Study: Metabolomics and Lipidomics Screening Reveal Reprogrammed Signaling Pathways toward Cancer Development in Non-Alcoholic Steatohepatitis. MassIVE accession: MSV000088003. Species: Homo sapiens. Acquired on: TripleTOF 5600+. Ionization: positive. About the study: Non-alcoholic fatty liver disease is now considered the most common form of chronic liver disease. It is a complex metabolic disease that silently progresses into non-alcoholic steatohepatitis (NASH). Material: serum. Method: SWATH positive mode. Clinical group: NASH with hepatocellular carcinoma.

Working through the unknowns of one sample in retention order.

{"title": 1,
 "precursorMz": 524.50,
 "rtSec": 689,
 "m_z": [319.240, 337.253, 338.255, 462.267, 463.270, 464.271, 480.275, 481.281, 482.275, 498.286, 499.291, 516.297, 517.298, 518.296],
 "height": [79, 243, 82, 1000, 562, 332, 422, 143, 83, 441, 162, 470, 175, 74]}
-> Reads as siloxane background ion. This scan alone may not settle the call. Confidence 0.93.

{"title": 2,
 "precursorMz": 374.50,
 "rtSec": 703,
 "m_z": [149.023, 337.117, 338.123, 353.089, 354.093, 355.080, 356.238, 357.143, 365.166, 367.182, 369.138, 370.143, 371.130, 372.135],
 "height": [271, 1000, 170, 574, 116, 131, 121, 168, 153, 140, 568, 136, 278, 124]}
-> Reads as siloxane background ion. This scan alone may not settle the call. Confidence 0.93.

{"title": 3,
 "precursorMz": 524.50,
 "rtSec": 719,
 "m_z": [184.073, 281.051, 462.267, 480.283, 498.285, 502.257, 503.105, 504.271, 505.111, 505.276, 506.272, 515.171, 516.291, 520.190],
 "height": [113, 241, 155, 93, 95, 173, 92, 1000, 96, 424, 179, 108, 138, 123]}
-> Reads as siloxane background ion. This scan alone may not settle the call. Confidence 0.93.

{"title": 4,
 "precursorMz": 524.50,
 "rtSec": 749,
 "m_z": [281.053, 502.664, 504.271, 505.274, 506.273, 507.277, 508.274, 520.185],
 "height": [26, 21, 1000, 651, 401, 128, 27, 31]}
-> Reads as siloxane background ion. This scan alone may not settle the call. Confidence 0.93.

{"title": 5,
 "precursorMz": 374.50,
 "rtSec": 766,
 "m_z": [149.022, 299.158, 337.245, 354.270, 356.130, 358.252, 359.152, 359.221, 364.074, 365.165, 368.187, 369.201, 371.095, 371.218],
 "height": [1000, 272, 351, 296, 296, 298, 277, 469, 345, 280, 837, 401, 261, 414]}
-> Reads as siloxane background ion. This scan alone may not settle the call. Confidence 0.93.

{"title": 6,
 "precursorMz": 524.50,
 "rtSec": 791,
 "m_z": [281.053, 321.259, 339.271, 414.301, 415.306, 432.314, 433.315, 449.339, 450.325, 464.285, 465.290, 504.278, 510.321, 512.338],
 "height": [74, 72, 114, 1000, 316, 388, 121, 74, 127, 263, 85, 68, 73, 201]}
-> Reads as siloxane background ion. This scan alone may not settle the call. Confidence 0.93.

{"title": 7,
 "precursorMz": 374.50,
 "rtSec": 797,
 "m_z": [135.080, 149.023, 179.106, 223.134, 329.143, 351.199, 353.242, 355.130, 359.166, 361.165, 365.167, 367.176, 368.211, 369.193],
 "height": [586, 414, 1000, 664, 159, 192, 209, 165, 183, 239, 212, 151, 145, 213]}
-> Reads as siloxane background ion. This scan alone may not settle the call. Confidence 0.93.

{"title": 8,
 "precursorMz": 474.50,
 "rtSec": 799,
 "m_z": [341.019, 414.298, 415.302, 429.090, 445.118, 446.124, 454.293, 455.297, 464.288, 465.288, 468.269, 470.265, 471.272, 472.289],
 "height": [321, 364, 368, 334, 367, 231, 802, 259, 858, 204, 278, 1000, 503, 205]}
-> Reads as siloxane background ion. This scan alone may not settle the call. Confidence 0.93.

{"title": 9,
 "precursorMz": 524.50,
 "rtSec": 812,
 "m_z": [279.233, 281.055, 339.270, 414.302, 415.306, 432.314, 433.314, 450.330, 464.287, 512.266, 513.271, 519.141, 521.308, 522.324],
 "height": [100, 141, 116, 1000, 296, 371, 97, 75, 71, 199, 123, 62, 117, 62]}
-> Reads as siloxane background ion. This scan alone may not settle the call. Confidence 0.93.

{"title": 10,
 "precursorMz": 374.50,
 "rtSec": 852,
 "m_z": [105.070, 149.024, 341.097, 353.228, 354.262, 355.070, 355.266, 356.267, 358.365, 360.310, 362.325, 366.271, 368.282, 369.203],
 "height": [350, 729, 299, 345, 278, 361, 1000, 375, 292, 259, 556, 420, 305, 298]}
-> Reads as siloxane background ion. This scan alone may not settle the call. Confidence 0.93.

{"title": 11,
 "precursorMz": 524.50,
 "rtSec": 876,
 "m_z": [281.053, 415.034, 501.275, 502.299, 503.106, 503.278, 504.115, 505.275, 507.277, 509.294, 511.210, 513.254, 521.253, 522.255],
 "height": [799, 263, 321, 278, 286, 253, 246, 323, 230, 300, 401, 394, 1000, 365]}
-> Reads as siloxane background ion. This scan alone may not settle the call. Confidence 0.93.

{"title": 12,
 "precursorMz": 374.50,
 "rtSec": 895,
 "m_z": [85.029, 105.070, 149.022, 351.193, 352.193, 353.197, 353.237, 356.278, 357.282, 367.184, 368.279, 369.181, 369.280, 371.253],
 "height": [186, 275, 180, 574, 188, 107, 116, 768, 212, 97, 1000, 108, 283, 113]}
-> Reads as siloxane background ion. This scan alone may not settle the call. Confidence 0.93.

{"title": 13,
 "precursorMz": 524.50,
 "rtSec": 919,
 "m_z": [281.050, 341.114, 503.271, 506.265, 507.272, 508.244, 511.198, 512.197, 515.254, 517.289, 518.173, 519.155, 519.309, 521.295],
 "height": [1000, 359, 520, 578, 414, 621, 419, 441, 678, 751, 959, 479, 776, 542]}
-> Reads as siloxane background ion. This scan alone may not settle the call. Confidence 0.93.

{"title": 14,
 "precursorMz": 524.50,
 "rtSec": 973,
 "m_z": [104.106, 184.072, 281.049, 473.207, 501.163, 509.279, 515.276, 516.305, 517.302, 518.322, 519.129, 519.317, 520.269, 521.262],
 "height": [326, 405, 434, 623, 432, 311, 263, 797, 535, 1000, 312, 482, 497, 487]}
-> Reads as siloxane background ion. This scan alone may not settle the call. Confidence 0.93.

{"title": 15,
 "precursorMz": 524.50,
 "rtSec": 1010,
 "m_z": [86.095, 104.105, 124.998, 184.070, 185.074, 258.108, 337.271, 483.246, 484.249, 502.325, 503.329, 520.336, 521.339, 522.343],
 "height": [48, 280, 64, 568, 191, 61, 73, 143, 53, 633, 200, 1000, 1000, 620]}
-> Reads as siloxane background ion. This scan alone may not settle the call. Confidence 0.93.
